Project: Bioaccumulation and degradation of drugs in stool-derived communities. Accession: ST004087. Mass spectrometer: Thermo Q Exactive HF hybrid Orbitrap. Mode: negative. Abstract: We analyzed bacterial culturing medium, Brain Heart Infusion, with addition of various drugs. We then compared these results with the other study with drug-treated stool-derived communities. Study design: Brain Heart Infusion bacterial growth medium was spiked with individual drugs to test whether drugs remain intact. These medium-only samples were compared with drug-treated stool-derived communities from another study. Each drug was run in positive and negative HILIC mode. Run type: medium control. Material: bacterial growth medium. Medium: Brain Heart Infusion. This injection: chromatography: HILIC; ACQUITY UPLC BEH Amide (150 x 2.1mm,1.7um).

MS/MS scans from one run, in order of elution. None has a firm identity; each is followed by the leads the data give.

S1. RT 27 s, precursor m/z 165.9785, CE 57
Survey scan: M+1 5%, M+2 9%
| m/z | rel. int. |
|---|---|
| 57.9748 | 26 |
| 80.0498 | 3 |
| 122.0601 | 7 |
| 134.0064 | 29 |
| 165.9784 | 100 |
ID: Tentatively 2-Mercaptobenzothiazole, Sc1nc2ccccc2s1 (C7H5NS2, [M-H]-). (p = 0.68).
Candidates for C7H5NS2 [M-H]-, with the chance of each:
2-Mercaptobenzothiazole, Sc1nc2ccccc2s1, p=68%
other, p=32%
Peaks:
57.9748 CNS- (C6H4S lost)
134.0064 C7H4NS- (S lost)
165.9784 precursor

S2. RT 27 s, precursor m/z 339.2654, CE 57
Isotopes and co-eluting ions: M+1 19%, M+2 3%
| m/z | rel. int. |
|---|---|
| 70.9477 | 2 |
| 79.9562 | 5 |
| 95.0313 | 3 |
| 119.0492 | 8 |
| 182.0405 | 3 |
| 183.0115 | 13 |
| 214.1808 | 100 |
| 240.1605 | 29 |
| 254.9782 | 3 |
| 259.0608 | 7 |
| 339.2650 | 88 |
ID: [M-H]- of C19H36N2O3; probably CUDA (internal standard), O=C(O)CCCCCCCCCCCNC(=O)NC1CCCCC1 or a near isomer. (p = 0.73).
Candidates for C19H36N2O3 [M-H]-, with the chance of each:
CUDA (internal standard), O=C(O)CCCCCCCCCCCNC(=O)NC1CCCCC1, p=73%
other, p=27%
Peaks:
119.0492 C8H7O-
214.1808 C12H24NO2- (C7H11NO lost)
240.1605 C13H22NO3- (C6H13N lost)
339.2650 precursor

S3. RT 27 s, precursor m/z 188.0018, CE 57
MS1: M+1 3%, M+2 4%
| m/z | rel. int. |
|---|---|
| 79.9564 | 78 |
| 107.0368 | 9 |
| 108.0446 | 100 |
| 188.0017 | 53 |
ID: Ion C6H6NO4S-, likely [M-H]- of C6H7NO4S; structure open. A better scan would help confirm this. (p = 0.93).
Peaks:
108.0446 C6H6NO- (SO3 lost)
188.0017 precursor

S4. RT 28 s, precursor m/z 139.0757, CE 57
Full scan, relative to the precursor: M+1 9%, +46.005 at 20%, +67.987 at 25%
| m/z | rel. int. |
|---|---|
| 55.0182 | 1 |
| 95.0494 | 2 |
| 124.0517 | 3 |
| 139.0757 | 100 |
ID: Ion C8H11O2-, likely [M-H]- of C8H12O2; structure open. (p = 0.83).
Candidates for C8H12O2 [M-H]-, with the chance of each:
3-ethyl-2-hydroxy-4-methylcyclopent-2-en-1-one, CCC1=C(O)C(=O)CC1C, p=23%
2-hydroxy-3,5,5-trimethylcyclopent-2-en-1-one, CC1=C(O)C(=O)C(C)(C)C1, p=17%
1-hydroxy-6-methylhepta-1,4-dien-3-one, CC(C)C=CC(=O)C=CO, p=12%
other, p=48%
Peaks:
55.0182 C3H3O- (C5H8O lost)
95.0494 C6H7O- (C2H4O lost)
139.0757 precursor

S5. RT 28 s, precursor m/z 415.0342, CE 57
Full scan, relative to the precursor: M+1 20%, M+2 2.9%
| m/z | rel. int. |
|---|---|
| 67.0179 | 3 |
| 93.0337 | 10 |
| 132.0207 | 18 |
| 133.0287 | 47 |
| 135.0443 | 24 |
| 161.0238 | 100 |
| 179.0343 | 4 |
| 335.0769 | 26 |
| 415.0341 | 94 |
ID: Tentative composition C16H15O11S-. (p = 0.58).
Candidates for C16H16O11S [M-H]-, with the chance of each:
O=C(C=Cc1ccc(O)c(O)c1)OC1CC(C(=O)O)=CC(O)C1OS(=O)(=O)O, p=27%
other, p=73%
Peaks:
93.0337 C6H5O-
133.0287 C8H5O2-
135.0443 C8H7O2-
161.0238 C9H5O3-
179.0343 C9H7O4-
335.0769 C16H15O8- (SO3 lost)
415.0341 precursor

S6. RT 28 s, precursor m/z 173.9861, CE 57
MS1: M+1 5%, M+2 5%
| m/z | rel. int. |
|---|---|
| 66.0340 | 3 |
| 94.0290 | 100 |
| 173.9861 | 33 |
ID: Ion C5H4NO4S-, likely [M-H]- of C5H5NO4S; structure open. (p = 0.88).
Candidates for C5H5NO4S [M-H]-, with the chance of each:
furan-2-ylmethylidenesulfamic acid, O=S(=O)(O)N=Cc1ccco1, p=7%
2-oxopyridine-1-sulfonic acid, O=c1ccccn1S(=O)(=O)O, p=5%
other, p=88%
Peaks:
94.0290 C5H4NO- (SO3 lost)
173.9861 precursor

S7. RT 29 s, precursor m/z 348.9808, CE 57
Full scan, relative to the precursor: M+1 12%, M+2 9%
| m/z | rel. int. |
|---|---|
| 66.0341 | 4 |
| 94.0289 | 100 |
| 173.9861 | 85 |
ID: Possibly a dimer of the ion at 173.9861. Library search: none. Candidate ion formulas, none certain: C10H9N2O8S2- (95% of fragment height). Top candidate: [M-H]- of C10H10N2O8S2. If C10H9N2O8S2-: main product ions: 173.9861 C5H4NO4S-, 94.0289 C5H4NO-.

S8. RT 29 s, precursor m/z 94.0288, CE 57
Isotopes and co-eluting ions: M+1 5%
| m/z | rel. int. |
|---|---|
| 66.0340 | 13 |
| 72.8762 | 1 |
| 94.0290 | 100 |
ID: Tentative composition C5H4NO-. Possibly formed in the source. (p = 0.79).
Peaks:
66.0340 C4H4N- (CO lost)
94.0290 precursor

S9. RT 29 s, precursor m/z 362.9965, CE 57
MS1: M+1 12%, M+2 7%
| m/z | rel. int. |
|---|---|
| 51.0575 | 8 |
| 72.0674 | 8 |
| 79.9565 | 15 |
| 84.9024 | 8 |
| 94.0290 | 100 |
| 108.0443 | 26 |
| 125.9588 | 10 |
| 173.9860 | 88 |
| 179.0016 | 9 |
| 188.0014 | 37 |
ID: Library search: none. Candidate ion formulas, none certain: C11H11N2O8S2- (89% of fragment height).

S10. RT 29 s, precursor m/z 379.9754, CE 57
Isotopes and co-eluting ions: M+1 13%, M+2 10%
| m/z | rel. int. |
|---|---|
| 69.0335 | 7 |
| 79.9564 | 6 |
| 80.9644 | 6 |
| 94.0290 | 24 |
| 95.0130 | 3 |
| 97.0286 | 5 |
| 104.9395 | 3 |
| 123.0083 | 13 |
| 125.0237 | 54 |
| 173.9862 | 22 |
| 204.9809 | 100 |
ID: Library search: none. Candidate ion formulas, none certain: C11H10NO10S2- (96% of fragment height).

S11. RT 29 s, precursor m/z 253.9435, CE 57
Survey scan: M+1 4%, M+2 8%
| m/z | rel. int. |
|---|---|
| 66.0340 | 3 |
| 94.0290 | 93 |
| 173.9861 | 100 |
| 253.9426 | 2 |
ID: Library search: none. Candidate ion formulas, none certain: C5H6NO5P2S- (95% of fragment height); C5H4NO7S2- (90% of fragment height). Mass differences fit SO3 to 173.9861.

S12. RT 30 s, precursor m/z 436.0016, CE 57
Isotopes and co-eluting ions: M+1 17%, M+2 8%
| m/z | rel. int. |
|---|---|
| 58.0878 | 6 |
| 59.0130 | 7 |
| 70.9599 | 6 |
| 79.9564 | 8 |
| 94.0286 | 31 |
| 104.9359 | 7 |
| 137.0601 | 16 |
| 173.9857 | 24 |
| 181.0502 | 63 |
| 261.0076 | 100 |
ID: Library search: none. Formula: undetermined.

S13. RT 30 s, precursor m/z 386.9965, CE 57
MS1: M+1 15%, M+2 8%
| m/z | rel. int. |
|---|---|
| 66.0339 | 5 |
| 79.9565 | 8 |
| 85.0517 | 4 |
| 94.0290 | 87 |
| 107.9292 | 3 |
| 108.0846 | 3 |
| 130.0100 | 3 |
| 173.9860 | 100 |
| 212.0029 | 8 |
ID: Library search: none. Candidate ion formulas, none certain: C13H11N2O8S2- (90% of fragment height); C9H13N2O11P2- (90% of fragment height).

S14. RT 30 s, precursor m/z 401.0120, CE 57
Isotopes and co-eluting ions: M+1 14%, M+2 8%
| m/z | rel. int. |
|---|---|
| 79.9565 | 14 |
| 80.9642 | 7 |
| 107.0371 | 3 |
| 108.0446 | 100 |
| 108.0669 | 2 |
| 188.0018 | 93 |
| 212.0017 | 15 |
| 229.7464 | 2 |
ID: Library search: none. Candidate ion formulas, none certain: C14H13N2O8S2- (93% of fragment height). Top candidate: [M-H]- of C14H14N2O8S2. If C14H13N2O8S2-: assigned ions: 212.0017 C8H6NO4S-, 188.0018 C6H6NO4S-, 108.0446 C6H6NO-, 80.9642 HO3S-.

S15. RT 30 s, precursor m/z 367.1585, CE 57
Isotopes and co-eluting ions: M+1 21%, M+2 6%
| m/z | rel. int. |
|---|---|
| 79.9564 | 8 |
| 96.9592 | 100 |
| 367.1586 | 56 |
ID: Tentatively dehydroepiandrosterone sulfate, CC12CCC3C(CC=C4CC(OS(=O)(=O)O)CCC43C)C1CCC2=O (C19H28O5S, [M-H]-). Likely class: Steroids and steroid derivatives. (p = 0.66).
Candidates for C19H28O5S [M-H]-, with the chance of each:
dehydroepiandrosterone sulfate, CC12CCC3C(CC=C4CC(OS(=O)(=O)O)CCC43C)C1CCC2=O, p=66%
CC1CC2C(CC=C3CC(OS(=O)(=O)O)CCC32C)C2CCC(=O)C12, p=6%
other, p=28%
Peaks:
96.9592 HO4S-
367.1586 precursor

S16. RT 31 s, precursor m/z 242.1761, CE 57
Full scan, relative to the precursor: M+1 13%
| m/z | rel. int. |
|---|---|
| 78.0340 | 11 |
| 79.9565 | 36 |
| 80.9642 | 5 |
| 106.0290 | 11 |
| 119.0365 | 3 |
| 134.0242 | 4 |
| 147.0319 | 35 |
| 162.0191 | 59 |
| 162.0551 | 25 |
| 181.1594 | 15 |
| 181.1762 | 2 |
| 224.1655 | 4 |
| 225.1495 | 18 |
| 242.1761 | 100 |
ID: Tentative composition C13H24NO3-. A better scan would help confirm this.

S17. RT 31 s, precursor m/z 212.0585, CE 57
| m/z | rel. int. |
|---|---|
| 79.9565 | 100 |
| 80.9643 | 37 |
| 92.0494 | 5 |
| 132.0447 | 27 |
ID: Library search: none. Candidate ion formulas, none certain: C6H14NO5S- (67% of fragment height). Top candidate: [M-H]- of C6H15NO5S. If C6H14NO5S-: fragment formulas: 92.0494 C6H6N-, 80.9643 HO3S-. The spectrum may be mixed.

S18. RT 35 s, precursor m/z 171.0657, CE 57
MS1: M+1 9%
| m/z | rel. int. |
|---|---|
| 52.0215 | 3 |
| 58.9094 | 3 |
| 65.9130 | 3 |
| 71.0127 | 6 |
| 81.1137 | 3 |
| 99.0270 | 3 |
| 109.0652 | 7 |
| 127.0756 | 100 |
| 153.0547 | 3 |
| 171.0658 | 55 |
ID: Ion C8H11O4-, likely [M-H]- of C8H12O4; structure open. A better scan would help confirm this. (p = 0.82).
Peaks:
71.0127 C3H3O2- (C5H8O2 lost)
109.0652 C7H9O- (CH2O3 lost)
127.0756 C7H11O2- (CO2 lost)
171.0658 precursor

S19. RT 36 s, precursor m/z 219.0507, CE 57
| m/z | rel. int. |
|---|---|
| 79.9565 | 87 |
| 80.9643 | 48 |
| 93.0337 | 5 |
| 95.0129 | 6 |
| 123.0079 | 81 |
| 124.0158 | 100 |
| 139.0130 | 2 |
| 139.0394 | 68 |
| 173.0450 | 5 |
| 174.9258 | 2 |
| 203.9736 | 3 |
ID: Tentative composition C8H11O7-. (p = 0.51) The spectrum may be mixed.
Peaks:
93.0337 C6H5O- (C2H6O6 lost)
95.0129 C5H3O2- (C3H8O5 lost)
139.0394 C7H7O3- (CH4O4 lost)
173.0450 C7H9O5- (CH2O2 lost)

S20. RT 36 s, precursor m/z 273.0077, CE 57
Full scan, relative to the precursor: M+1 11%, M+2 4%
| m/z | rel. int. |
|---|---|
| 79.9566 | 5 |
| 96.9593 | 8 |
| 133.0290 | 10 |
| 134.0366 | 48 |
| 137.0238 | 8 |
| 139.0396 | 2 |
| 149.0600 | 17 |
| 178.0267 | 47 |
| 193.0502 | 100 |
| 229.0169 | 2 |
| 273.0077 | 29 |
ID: Tentatively ferulic acid 4-sulfate, COc1cc(C=CC(=O)O)ccc1OS(=O)(=O)O (C10H10O7S, [M-H]-). Likely class: Cinnamic acids and derivatives. (p = 0.56).
Candidates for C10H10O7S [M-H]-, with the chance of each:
ferulic acid 4-sulfate, COc1cc(C=CC(=O)O)ccc1OS(=O)(=O)O, p=56%
Isoferulic acid 3-sulfate, COc1ccc(C=CC(=O)O)cc1OS(=O)(=O)O, p=9%
other, p=35%
Peaks:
96.9593 HO4S- (C10H8O3 lost)
133.0290 C8H5O2- (C2H4O5S lost)
137.0238 C7H5O3- (C3H4O4S lost)
149.0600 C9H9O2- (CO5S lost)
193.0502 C10H9O4- (SO3 lost)
273.0077 precursor

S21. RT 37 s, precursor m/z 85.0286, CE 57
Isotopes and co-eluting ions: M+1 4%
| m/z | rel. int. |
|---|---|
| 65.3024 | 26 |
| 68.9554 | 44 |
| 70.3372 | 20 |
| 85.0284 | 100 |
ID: Ion formula C4H5O2-; adduct and structure open. Possibly formed in the source.

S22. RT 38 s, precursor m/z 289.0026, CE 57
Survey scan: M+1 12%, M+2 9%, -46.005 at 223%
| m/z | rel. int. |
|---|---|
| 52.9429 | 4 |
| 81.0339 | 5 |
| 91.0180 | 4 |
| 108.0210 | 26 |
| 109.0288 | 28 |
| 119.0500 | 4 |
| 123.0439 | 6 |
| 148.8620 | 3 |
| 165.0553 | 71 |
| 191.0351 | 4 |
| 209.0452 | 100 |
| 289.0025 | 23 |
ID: Tentative composition C10H9O8S-. (p = 0.72).
Peaks:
81.0339 C5H5O-
109.0288 C6H5O2- (C4H4O6S lost)
119.0500 C8H7O- (C2H2O7S lost)
123.0439 C7H7O2- (C3H2O6S lost)
165.0553 C9H9O3- (CO5S lost)
191.0351 C10H7O4- (H2O4S lost)
209.0452 C10H9O5- (SO3 lost)
289.0025 precursor

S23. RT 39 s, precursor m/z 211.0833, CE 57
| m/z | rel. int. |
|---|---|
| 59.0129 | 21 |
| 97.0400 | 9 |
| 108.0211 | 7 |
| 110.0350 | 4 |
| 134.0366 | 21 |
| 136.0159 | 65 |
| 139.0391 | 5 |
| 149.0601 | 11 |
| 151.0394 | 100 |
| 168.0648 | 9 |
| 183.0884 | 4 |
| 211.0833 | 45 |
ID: Ion formula C8H11N4O3-; adduct and structure open. A better scan would help confirm this. The spectrum may be mixed.

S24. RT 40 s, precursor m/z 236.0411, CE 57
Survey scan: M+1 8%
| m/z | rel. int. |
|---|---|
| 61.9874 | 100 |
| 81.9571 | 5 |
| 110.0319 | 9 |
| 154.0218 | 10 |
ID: Tentative composition C7H10NO8-. (p = 0.55)

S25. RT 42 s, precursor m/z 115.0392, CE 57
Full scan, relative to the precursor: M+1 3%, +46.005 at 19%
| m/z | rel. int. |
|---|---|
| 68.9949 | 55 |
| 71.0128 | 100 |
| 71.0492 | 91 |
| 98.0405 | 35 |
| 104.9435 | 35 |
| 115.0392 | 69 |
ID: Ion C5H7O3-, likely [M-H]- of C5H8O3; structure open. (p = 0.82).
Candidates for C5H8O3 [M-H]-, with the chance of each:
Levulinic acid, CC(=O)CCC(=O)O, p=32%
4-hydroxypent-2-enoic acid, CC(O)C=CC(=O)O, p=7%
dimethyloxirane-2-carboxylic acid, CC1(C)OC1C(=O)O, p=6%
other, p=55%
Peaks:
71.0128 C3H3O2- (C2H4O lost)
71.0492 C4H7O- (CO2 lost)
115.0392 precursor

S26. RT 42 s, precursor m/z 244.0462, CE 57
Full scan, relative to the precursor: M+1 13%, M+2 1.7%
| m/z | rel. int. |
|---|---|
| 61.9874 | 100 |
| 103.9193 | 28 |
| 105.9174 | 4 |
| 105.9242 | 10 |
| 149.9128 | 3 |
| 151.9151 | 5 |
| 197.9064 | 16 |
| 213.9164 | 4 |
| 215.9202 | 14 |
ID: Likely inorganic or metal-containing ion. (p = 0.65)

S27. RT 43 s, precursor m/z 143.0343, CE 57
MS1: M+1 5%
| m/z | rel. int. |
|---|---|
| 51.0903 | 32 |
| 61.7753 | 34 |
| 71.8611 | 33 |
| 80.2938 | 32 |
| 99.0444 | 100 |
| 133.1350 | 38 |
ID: Tentative composition C6H7O4-. This ion alone may not settle the call. Some main peaks are unassigned, so the spectrum may be mixed.

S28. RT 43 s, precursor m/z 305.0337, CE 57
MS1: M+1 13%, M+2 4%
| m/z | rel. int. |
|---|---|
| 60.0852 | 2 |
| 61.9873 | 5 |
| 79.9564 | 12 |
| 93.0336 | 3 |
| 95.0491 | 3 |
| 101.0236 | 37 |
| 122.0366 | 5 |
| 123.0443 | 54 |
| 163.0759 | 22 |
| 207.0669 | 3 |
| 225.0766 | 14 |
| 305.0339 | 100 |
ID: [M-H]- of C11H14O8S; a weak lead is O=C(O)CCC(O)Cc1cc(O)cc(OS(=O)(=O)O)c1 or something close to it. (p = 0.51).
Candidates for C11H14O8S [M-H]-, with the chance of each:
O=C(O)CCC(O)Cc1cc(O)cc(OS(=O)(=O)O)c1, p=17%
4-Hydroxy-5-(3',4'-dihydroxyphenyl)-valeric acid 4'-sulfate, O=C(O)CCC(O)Cc1ccc(OS(=O)(=O)O)c(O)c1, p=4%
other, p=79%
Peaks:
93.0336 C6H5O-
95.0491 C6H7O-
101.0236 C4H5O3-
123.0443 C7H7O2- (C4H6O6S lost)
163.0759 C10H11O2- (CH2O6S lost)
207.0669 C11H11O4- (H2O4S lost)
225.0766 C11H13O5- (SO3 lost)
305.0339 precursor

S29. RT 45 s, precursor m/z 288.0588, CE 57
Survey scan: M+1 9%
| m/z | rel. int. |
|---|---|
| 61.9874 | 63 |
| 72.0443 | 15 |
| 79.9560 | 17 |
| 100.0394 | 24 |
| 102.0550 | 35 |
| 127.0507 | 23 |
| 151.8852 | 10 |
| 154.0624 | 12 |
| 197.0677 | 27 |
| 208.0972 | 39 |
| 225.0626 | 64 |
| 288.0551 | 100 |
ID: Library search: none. Formula: undetermined.
